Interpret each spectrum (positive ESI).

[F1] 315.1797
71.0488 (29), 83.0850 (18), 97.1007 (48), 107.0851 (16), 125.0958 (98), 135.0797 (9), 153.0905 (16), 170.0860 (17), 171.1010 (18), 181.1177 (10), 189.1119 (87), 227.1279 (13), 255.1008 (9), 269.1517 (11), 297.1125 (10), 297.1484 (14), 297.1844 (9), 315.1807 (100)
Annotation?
Candidate ion formulas, none certain: C16H27O6+, score 0.60. The first would be C16H26O6 as [M+H]+. If C16H27O6+: fragments: 227.1279 C12H19O4+, 189.1119 C9H17O4+, 171.1010 C9H15O3+, 153.0905 C9H13O2+, 135.0797 C9H11O+, 125.0958 C8H13O+, 107.0851 C8H11+, 97.1007 C7H13+, 83.0850 C6H11+, 71.0488 C4H7O+. Retention 406 s.

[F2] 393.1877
193.0833 (1, C9H14NaO3+), 207.0627 (1, C9H12NaO4+ (loss of C10H18O3)), 207.0994 (1, C10H16NaO3+ (loss of C9H14O4)), 209.0785 (2, C9H14NaO4+ (loss of C10H16O3)), 221.0778 (1, C10H14NaO4+ (loss of C9H16O3)), 223.0582 (1), 223.0936 (1, C10H16NaO4+ (loss of C9H14O3)), 225.0744 (1, C11H13O5+ (loss of C8H17NaO2)), 319.1507 (1, C16H24NaO5+ (loss of C3H6O2)), 333.1322 (2), 333.1675 (1), 335.1468 (1), 349.1618 (2, C17H26NaO6+ (loss of C2H4O)), 349.1982 (1, C18H30NaO5+ (loss of CO2)), 361.1591 (1), 375.1385 (1), 375.1753 (7, C19H28NaO6+ (loss of H2O)), 393.1882 (100, precursor)
Best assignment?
Best ion formula, uncertain: C19H30NaO7+. Retention 325 s.
Structure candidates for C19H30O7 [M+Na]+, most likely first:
- COC(=O)C1CC2OC(=O)CCC2(C)OC1C1OC(C)(O)CCCC1C 14%
- other 86%

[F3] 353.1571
181.0478 (2), 193.0839 (2, C9H14NaO3+ (loss of C7H12O4)), 195.0637 (2, C10H11O4+ (loss of C6H15NaO3)), 205.1207 (2), 209.0781 (5, C9H14NaO4+ (loss of C7H12O3)), 223.0937 (4, C10H16NaO4+ (loss of C6H10O3)), 237.0742 (3), 237.1107 (2, C13H17O4+ (loss of C3H9NaO3)), 249.1088 (8, C12H18NaO4+ (loss of C4H8O3)), 251.0886 (4, C11H16NaO5+ (loss of C5H10O2)), 265.1057 (2, C14H17O5+ (loss of C2H9NaO2)), 293.1002 (2), 293.1374 (2, C16H21O5+ (loss of H5NaO2)), 295.1163 (3), 321.1293 (4, C15H22NaO6+ (loss of CH4O)), 335.1475 (8), 335.1840 (4), 353.1573 (100, precursor)
Which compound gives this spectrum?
Best ion formula, uncertain: C16H26NaO7+. Retention 293 s.

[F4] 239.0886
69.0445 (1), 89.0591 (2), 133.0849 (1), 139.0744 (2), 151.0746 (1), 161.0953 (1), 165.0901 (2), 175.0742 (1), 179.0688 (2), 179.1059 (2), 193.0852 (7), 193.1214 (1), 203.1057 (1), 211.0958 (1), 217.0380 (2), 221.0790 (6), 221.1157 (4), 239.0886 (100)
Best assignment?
Ion formula C10H16NaO5+; adduct and structure open. Another ion of the same compound would help confirm this. Retention 197 s.

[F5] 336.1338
120.0441 (11, C7H6NO+), 120.0552 (34, C6H6N3+), 134.0597 (19, C8H8NO+), 145.0645 (5, C10H9O+ (loss of C9H9N3O2)), 147.0799 (12, C10H11O+ (loss of C9H7N3O2)), 149.0593 (4, C9H9O2+ (loss of C10H9N3O)), 157.0644 (18, C11H9O+ (loss of C8H9N3O2)), 159.0667 (4), 171.0800 (35, C12H11O+ (loss of C7H7N3O2)), 172.0752 (4, C11H10NO+ (loss of C8H8N2O2)), 175.0750 (17, C11H11O2+ (loss of C8H7N3O)), 199.0749 (100, C13H11O2+ (loss of C6H7N3O)), 200.0833 (4), 217.0854 (55, C13H13O3+ (loss of C6H5N3)), 266.1169 (7, C17H16NO2+ (loss of C2H2N2O)), 279.1251 (6), 290.1163 (6), 308.1277 (28)
What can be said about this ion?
C19H18N3O3+; most likely C19H17N3O3 as [M+H]+. No structure assigned. Retention 379 s.

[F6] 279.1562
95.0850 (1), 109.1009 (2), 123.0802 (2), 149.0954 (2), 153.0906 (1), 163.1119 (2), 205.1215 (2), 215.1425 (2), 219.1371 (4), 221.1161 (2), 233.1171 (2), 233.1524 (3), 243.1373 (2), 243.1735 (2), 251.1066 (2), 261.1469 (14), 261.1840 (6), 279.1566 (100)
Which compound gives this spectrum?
Fragments with one fitting formula: 123.0802 C8H11O+, 109.1009 C8H13+, 95.0850 C7H11+. Retention 402 s.

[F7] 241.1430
58.0630 (18), 58.0659 (46), 81.0701 (21, C6H9+ (loss of C7H12O4)), 123.0800 (27, C8H11O+ (loss of C5H10O3)), 123.1166 (90, C9H15+ (loss of C4H6O4)), 127.0751 (64, C7H11O2+ (loss of C6H10O2)), 140.1425 (26), 177.1271 (47, C12H17O+ (loss of CH2O2 + H2O)), 181.0861 (17, C10H13O3+ (loss of C3H8O)), 195.1388 (25), 199.0765 (16), 199.1120 (15), 205.1220 (100, C13H17O2+ (loss of 2 H2O)), 213.0551 (15), 213.0896 (31), 223.1127 (17), 223.1331 (84, C13H19O3+ (loss of H2O)), 241.1411 (32, precursor)
Identity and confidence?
C13H21O4+; most likely C13H20O4 as [M+H]+. No structure assigned. Retention 327 s.

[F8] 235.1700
111.0531 (9), 133.1008 (5, C10H13+ (loss of C5H10O2)), 147.1169 (4, C11H15+ (loss of C4H8O2)), 151.0387 (27), 159.1166 (6, C12H15+ (loss of C3H8O2)), 161.0958 (4, C11H13O+ (loss of C4H10O)), 175.1114 (7, C12H15O+ (loss of C3H8O)), 175.1477 (8, C13H19+ (loss of C2H4O2)), 177.1272 (6, C12H17O+ (loss of C3H6O)), 189.1268 (5, C13H17O+ (loss of C2H6O)), 189.1632 (6, C14H21+ (loss of CH2O2)), 199.1476 (6, C15H19+ (loss of 2 H2O)), 207.1374 (4, C13H19O2+ (loss of C2H4)), 217.0860 (6), 217.1214 (9), 217.1581 (14, C15H21O+ (loss of H2O)), 217.1941 (4), 235.1681 (100, precursor)
What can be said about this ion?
C15H23O2+; most likely C15H22O2 as [M+H]+. No structure assigned. Retention 411 s.
Structure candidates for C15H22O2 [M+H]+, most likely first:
- Valerenic acid, CC(=CC1CCC(C)C2CCC(C)=C12)C(=O)O 47%
- CC1CCC2C(C(=O)O)=CC3CC(C)(C)CC132 4%
- other 49%

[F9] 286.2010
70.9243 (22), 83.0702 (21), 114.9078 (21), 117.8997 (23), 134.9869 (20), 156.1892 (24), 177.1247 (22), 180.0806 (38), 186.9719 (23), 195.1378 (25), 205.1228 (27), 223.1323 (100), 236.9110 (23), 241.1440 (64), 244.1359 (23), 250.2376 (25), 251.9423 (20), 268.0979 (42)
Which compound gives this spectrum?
Best ion formula, uncertain: C15H28NO4+. Retention 308 s.

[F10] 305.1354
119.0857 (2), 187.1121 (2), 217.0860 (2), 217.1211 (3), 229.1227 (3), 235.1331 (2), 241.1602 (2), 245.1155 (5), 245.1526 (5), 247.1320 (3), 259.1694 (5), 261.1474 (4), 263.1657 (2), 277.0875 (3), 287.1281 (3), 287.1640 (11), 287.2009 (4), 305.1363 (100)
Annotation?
Best ion formula, uncertain: C15H22NaO5+. Retention 397 s.

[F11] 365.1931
193.0825 (2, C9H14NaO3+ (loss of C9H16O3)), 195.0618 (2, C8H12NaO4+ (loss of C10H18O2)), 207.0974 (1), 209.0776 (2, C9H14NaO4+ (loss of C9H16O2)), 221.1148 (1, C11H18NaO3+ (loss of C7H12O3)), 223.0935 (2, C10H16NaO4+ (loss of C8H14O2)), 235.0700 (5), 251.1244 (1, C12H20NaO4+ (loss of C6H10O2)), 263.1244 (1, C13H20NaO4+ (loss of C5H10O2)), 265.1031 (2, C12H18NaO5+ (loss of C6H12O)), 279.1192 (2, C13H20NaO5+ (loss of C5H10O)), 303.1910 (2, C17H28NaO3+ (loss of CH2O3)), 305.1341 (2, C15H22NaO5+ (loss of C3H8O)), 307.1505 (2, C15H24NaO5+ (loss of C3H6O)), 321.1626 (1), 347.1443 (2), 347.1810 (8, C18H28NaO5+ (loss of H2O)), 365.1911 (100, precursor)
Annotation?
Best ion formula, uncertain: C18H30NaO6+. Retention 354 s.

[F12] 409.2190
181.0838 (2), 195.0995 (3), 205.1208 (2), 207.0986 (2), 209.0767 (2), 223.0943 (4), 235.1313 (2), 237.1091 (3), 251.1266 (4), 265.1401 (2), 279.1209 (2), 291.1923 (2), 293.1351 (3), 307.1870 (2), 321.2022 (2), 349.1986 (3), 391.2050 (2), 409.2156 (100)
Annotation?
Precursor loses C2H4O2 to 349.1986. Candidate ion formulas, none certain: C20H34NaO7+, score 0.39. Retention 470 s.

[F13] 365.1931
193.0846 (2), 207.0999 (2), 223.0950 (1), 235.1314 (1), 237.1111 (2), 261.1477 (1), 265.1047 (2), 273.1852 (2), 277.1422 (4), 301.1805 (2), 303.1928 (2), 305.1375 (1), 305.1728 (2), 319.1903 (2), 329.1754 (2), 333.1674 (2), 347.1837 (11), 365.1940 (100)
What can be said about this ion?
Ion formula C18H30NaO6+; adduct and structure open. A better scan would help confirm this. Retention 387 s.

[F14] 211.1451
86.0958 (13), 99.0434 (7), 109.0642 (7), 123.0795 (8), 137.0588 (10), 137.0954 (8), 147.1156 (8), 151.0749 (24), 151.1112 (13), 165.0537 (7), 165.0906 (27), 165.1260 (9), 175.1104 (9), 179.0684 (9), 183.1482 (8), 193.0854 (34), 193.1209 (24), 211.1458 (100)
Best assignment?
Fragments with one fitting formula: 151.1112 C10H15O+, 86.0958 C5H12N+. Retention 227 s.

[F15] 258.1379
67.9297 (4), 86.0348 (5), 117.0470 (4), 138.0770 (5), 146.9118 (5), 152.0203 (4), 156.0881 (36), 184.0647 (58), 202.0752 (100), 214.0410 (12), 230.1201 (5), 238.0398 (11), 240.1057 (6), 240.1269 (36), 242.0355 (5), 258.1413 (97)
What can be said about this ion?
Precursor loses H2O to 240.1269, C4H8 to 202.0752. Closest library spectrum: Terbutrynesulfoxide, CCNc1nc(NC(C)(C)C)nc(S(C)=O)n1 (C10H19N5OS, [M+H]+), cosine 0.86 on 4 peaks; too weak to name it. Retention 364 s.

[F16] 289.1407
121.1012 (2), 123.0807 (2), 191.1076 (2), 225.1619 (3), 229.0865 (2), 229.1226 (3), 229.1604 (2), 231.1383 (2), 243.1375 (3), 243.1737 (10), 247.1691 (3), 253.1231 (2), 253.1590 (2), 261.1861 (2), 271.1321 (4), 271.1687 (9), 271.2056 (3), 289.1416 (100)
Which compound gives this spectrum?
Best ion formula, uncertain: C15H22NaO4+. This spectrum alone may not be enough to confirm it. Retention 434 s.

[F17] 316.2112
70.9669 (6), 97.0640 (6, C6H9O+), 98.9209 (6), 99.0436 (100, C5H7O2+), 102.9474 (6), 120.0546 (11), 141.8285 (6), 155.1053 (11, C9H15O2+ (loss of C7H15NO3)), 167.0669 (11), 174.0900 (15), 179.1060 (14), 192.1001 (6), 236.2209 (6), 253.1403 (7), 256.0942 (6), 288.1570 (6), 298.1422 (9), 302.9016 (6)
Best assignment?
Best ion formula, uncertain: C16H30NO5+. Retention 326 s.

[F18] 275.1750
173.0700 (3, C10H9N2O+ (loss of C6H14O)), 174.0543 (9, C10H8NO2+ (loss of C6H15N)), 187.0752 (1, C12H11O2+ (loss of C4H12N2)), 187.1111 (1, C13H15O+ (loss of C3H8N2O)), 191.0810 (26, C10H11N2O2+ (loss of C6H12)), 215.0695 (2), 215.1063 (1, C14H15O2+ (loss of C2H8N2)), 217.0863 (1), 217.1220 (1), 229.0852 (2), 229.1214 (2, C15H17O2+ (loss of CH6N2)), 231.0988 (1), 233.1160 (1), 243.0648 (1), 257.0799 (2), 257.1140 (2), 257.1554 (1), 275.1750 (100, precursor)
What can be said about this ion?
C16H23N2O2+; most likely C16H22N2O2 as [M+H]+. No structure assigned. A better scan would help confirm this. Retention 278 s.

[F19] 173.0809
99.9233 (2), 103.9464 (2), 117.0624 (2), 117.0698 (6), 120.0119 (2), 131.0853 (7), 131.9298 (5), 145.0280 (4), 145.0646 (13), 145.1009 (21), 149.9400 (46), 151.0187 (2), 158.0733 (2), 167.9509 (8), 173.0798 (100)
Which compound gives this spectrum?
Unassigned. Retention 215 s.

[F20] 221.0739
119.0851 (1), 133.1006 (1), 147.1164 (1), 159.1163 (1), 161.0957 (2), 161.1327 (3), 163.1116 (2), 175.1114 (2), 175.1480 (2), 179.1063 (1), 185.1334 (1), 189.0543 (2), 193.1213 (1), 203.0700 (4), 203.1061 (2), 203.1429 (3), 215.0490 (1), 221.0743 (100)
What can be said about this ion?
Fragments with one fitting formula: 133.1006 C10H13+, 119.0851 C9H11+. Retention 364 s.

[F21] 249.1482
151.0747 (3, C9H11O2+ (loss of C6H10O)), 161.0954 (5, C11H13O+ (loss of C4H8O2)), 171.1160 (4, C13H15+ (loss of C2H6O3)), 175.0749 (3, C11H11O2+ (loss of C4H10O)), 179.1067 (4, C11H15O2+ (loss of C4H6O)), 185.1319 (3, C14H17+ (loss of CH2O2 + H2O)), 189.0904 (6, C12H13O2+ (loss of C3H8O)), 189.1269 (9, C13H17O+ (loss of C2H4O2)), 191.1057 (5, C12H15O2+ (loss of C3H6O)), 203.1064 (8, C13H15O2+ (loss of C2H6O)), 203.1419 (6, C14H19O+ (loss of CH2O2)), 207.1009 (7, C12H15O3+ (loss of C3H6)), 207.1372 (5, C13H19O2+ (loss of C2H2O)), 213.1270 (5, C15H17O+ (loss of 2 H2O)), 217.0856 (4), 231.1018 (9), 231.1370 (21, C15H19O2+ (loss of H2O)), 249.1468 (100, precursor)
Annotation?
C15H21O3+; most likely C15H20O3 as [M+H]+. No structure assigned. Retention 304 s.

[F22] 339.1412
181.0463 (2, C7H10NaO4+ (loss of C8H14O3)), 193.0823 (2, C9H14NaO3+ (loss of C6H10O4)), 195.0609 (2), 209.0767 (3), 211.0561 (2, C8H12NaO5+ (loss of C7H12O2)), 221.0767 (2), 223.0939 (3, C10H16NaO4+ (loss of C5H8O3)), 235.0928 (2, C11H16NaO4+ (loss of C4H8O3)), 237.0721 (3, C10H14NaO5+ (loss of C5H10O2)), 249.1068 (2), 277.1378 (2), 279.1181 (10), 293.1348 (2, C14H22NaO5+ (loss of CH2O2)), 295.1487 (3), 307.1134 (3, C14H20NaO6+ (loss of CH4O)), 321.1285 (7, C15H22NaO6+ (loss of H2O)), 321.1653 (8), 339.1389 (100, precursor)
Which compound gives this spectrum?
C15H24NaO7+; most likely C15H24O7 as [M+Na]+. No structure assigned. Retention 268 s.

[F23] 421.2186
93.0698 (3, C7H9+), 131.0842 (3, C10H11+), 209.0789 (3), 223.0928 (3, C10H16NaO4+ (loss of C11H18O3)), 235.0931 (3, C11H16NaO4+ (loss of C10H18O3)), 249.1090 (6, C12H18NaO4+ (loss of C9H16O3)), 249.1453 (4, C13H22NaO3+ (loss of C8H12O4)), 251.1250 (4, C12H20NaO4+ (loss of C9H14O3)), 265.1026 (3), 303.1929 (3, C17H28NaO3+ (loss of C4H6O4)), 305.1716 (3, C16H26NaO4+ (loss of C5H8O3)), 319.1890 (3, C19H27O4+ (loss of C2H7NaO3)), 333.2040 (3), 361.1593 (3), 361.1971 (5, C19H30NaO5+ (loss of C2H4O2)), 377.2266 (3), 403.2442 (5), 421.2160 (100, precursor)
What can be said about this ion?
Best ion formula, uncertain: C21H34NaO7+. Retention 472 s.

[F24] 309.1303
137.0581 (1), 139.0365 (1, C5H8NaO3+ (loss of C9H14O3)), 193.0832 (2, C9H14NaO3+ (loss of C5H8O3)), 205.0820 (1, C10H14NaO3+ (loss of C4H8O3)), 209.0776 (1, C9H14NaO4+ (loss of C5H8O2)), 245.1536 (1), 247.1293 (2, C13H20NaO3+ (loss of CH2O3)), 247.1663 (1), 249.1093 (3, C12H18NaO4+ (loss of C2H4O2)), 251.1247 (13, C12H20NaO4+ (loss of C2H2O2)), 253.0534 (1), 263.1252 (2, C13H20NaO4+ (loss of CH2O2)), 265.1398 (3, C13H22NaO4+ (loss of CO2)), 273.1478 (1), 277.1051 (2), 291.1201 (4, C14H20NaO5+ (loss of H2O)), 291.1557 (7), 309.1298 (100, precursor)
What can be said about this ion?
C14H22NaO6+; most likely C14H22O6 as [M+Na]+. No structure assigned. Retention 281 s.

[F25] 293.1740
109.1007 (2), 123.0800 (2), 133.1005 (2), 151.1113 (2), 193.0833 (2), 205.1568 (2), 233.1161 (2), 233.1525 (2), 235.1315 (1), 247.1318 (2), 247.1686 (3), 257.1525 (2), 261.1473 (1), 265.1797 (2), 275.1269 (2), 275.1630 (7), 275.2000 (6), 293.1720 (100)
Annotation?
Precursor loses H2O to 275.1630, 2 H2O to 257.1525, CH2O2 to 247.1686, C2H4O2 to 233.1525. Fragments with one fitting formula: 151.1113 C10H15O+, 133.1005 C10H13+, 123.0800 C8H11O+, 109.1007 C8H13+. Retention 399 s.

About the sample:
Source given for the study: environmental samples
Instrument: LTQ Orbitrap Elite
Preparation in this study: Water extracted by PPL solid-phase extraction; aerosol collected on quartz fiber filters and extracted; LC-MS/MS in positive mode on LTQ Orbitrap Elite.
Sample metadata: method: LC-MS/MS positive mode, LTQ Orbitrap Elite; latitude and longitude as deposited: 32.87 N, 117.25 W; setting: coastal air; material: aerosol
Project: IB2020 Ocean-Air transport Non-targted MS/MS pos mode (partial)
